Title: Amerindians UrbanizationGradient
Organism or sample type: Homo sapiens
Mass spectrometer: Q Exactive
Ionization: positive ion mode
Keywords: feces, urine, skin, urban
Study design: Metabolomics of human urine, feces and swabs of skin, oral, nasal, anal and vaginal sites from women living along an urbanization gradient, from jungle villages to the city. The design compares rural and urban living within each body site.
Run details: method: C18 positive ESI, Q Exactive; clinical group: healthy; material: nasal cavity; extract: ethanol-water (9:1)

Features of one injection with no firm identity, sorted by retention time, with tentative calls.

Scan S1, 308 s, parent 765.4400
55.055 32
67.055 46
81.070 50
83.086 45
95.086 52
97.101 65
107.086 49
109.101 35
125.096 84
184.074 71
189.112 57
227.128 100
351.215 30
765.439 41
Fragments with one fitting formula: 109.101 C8H13+, 107.086 C8H11+, 97.101 C7H13+, 95.086 C7H11+, 83.086 C6H11+, 81.070 C6H9+, 67.055 C5H7+, 55.055 C4H7+. No formula scored well. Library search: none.

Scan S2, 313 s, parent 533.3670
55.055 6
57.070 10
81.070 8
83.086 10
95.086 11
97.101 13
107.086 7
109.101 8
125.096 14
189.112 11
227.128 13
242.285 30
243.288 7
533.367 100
Fragments with one fitting formula: 109.101 C8H13+, 107.086 C8H11+, 97.101 C7H13+, 95.086 C7H11+, 83.086 C6H11+, 81.070 C6H9+, 57.070 C4H9+, 55.055 C4H7+. No formula scored well. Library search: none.

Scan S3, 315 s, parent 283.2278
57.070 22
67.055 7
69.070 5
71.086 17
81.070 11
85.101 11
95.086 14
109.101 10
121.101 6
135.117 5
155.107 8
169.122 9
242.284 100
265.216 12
The ion is C17H31O3+. This scan alone may not settle the call. Much of the strong signal is not assigned to this ion.

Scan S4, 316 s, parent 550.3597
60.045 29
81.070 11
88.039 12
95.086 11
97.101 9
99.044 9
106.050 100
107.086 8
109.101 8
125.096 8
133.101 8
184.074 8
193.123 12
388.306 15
Precursor loses C6H10O5 to 388.306. Tentative formulas, best first: C27H52NO10+, score 0.50. Assuming C27H52NO10+: peaks explained: 388.306 C21H42NO5+, 193.123 C12H17O2+, 109.101 C8H13+, 107.086 C8H11+, 99.044 C5H7O2+, 97.101 C7H13+, 95.086 C7H11+, 81.070 C6H9+. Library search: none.

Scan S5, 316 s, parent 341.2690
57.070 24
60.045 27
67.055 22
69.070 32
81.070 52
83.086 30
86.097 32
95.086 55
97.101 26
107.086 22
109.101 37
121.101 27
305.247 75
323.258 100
Precursor loses H2O to 323.258, 2 H2O to 305.247. Fragments with one fitting formula: 109.101 C8H13+, 107.086 C8H11+, 97.101 C7H13+, 95.086 C7H11+, 86.097 C5H12N+, 83.086 C6H11+, 81.070 C6H9+, 69.070 C5H9+, 67.055 C5H7+, 60.045 C2H6NO+, 57.070 C4H9+. No formula scored well. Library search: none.

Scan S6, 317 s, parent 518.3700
81.070 20 C6H9+
83.086 27 C6H11+
95.086 18 C7H11+
97.101 42 C7H13+
125.096 49
189.112 46 C9H17O4+
213.112 22 C11H17O4+
227.128 100 C12H19O4+
245.138 48 C12H21O5+
311.258 22 C19H35O3+
431.155 17
454.171 28
481.353 21
483.332 31 C27H47O7+ loss of H2O + NH3
Tentative composition C27H52NO8+.

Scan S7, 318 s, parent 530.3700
57.070 39 C4H9+
81.070 41 C6H9+
83.086 27 C6H11+
95.086 39 C7H11+
97.101 69 C7H13+
107.086 32 C8H11+
109.101 35 C8H13+
123.080 26
125.096 100
127.112 29 C8H15O+
189.112 65 C9H17O4+
227.128 97 C12H19O4+
245.138 50 C12H21O5+
495.332 53 C28H47O7+ loss of H2O + NH3
Tentative composition C28H52NO8+. This ion alone may not settle the call.

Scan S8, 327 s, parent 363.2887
57.070 6 C4H9+
69.070 4 C5H9+
71.086 5 C5H11+
81.070 8 C6H9+
83.086 4 C6H11+
89.060 15
95.086 8 C7H11+
97.101 4 C7H13+
107.086 4 C8H11+
109.101 6 C8H13+
121.101 5
133.086 6
195.123 7
363.288 100 C21H40NaO3+ (precursor)
Likely formula C21H40O3 ([M+Na]+, ion C21H40NaO3+).

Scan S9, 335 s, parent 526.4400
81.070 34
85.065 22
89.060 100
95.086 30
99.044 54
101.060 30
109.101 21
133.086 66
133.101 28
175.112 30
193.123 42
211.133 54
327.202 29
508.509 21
Fragments with one fitting formula: 109.101 C8H13+, 101.060 C5H9O2+, 99.044 C5H7O2+, 95.086 C7H11+, 89.060 C4H9O2+, 85.065 C5H9O+, 81.070 C6H9+. No formula scored well. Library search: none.

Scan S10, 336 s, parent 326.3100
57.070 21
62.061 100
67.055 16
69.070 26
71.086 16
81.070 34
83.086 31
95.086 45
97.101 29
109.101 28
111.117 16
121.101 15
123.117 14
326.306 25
Fragments with one fitting formula: 123.117 C9H15+, 111.117 C8H15+, 109.101 C8H13+, 97.101 C7H13+, 95.086 C7H11+, 83.086 C6H11+, 81.070 C6H9+, 71.086 C5H11+, 69.070 C5H9+, 67.055 C5H7+, 62.061 C2H8NO+, 57.070 C4H9+. No formula scored well. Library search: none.

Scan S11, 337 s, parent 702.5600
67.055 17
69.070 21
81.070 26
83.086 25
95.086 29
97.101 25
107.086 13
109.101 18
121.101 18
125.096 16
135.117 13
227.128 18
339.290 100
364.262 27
Fragments with one fitting formula: 135.117 C10H15+, 109.101 C8H13+, 107.086 C8H11+, 97.101 C7H13+, 95.086 C7H11+, 83.086 C6H11+, 81.070 C6H9+, 69.070 C5H9+, 67.055 C5H7+. No formula scored well. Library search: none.

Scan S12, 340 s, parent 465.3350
57.070 10 C4H9+
71.086 11 C5H11+
73.029 9 C3H5O2+
81.070 11 C6H9+
85.101 7 C6H13+
89.060 20
95.086 13 C7H11+
109.101 7 C8H13+
121.101 7
133.086 13
139.112 6 C9H15O+
151.097 6
239.149 9
465.336 100 C29H46NaO3+ (precursor)
Likely formula C29H46O3 ([M+Na]+, ion C29H46NaO3+).
Candidates for C29H46O3 [M+Na]+, with the chance of each: Testosterone decanoate, CCCCCCCCCC(=O)OC1CCC2C3CCC4=CC(=O)CCC4(C)C3CCC12C 9%; 7-dehydroporiferasterol peroxide, CCC(C=CC(C)C1CCC2C1(C)CCC1C23C=CC2(CC(O)CCC12C)OO3)C(C)C 4%; not listed 87%

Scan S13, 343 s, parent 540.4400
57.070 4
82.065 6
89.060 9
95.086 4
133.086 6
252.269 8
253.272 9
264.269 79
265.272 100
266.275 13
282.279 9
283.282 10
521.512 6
Fragments with one fitting formula: 89.060 C4H9O2+, 82.065 C5H8N+. No formula scored well. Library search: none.

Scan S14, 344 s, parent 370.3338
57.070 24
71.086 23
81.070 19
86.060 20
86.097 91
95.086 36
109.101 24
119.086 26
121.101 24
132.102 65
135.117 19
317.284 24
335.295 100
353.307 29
Precursor loses NH3 to 353.307. Fragments with one fitting formula: 135.117 C10H15+, 132.102 C6H14NO2+, 119.086 C9H11+, 109.101 C8H13+, 95.086 C7H11+, 86.097 C5H12N+, 86.060 C4H8NO+, 81.070 C6H9+, 71.086 C5H11+, 57.070 C4H9+. No formula scored well. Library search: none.

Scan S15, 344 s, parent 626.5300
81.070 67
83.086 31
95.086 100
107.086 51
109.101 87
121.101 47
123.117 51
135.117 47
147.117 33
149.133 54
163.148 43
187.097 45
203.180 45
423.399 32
Tentative formulas, best first: C44H68NO+, score 0.58. Assuming C44H68NO+: fragment formulas: 423.399 C31H51+, 203.180 C15H23+, 163.148 C12H19+, 149.133 C11H17+, 147.117 C11H15+, 135.117 C10H15+, 123.117 C9H15+, 109.101 C8H13+, 107.086 C8H11+, 95.086 C7H11+, 83.086 C6H11+, 81.070 C6H9+. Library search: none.
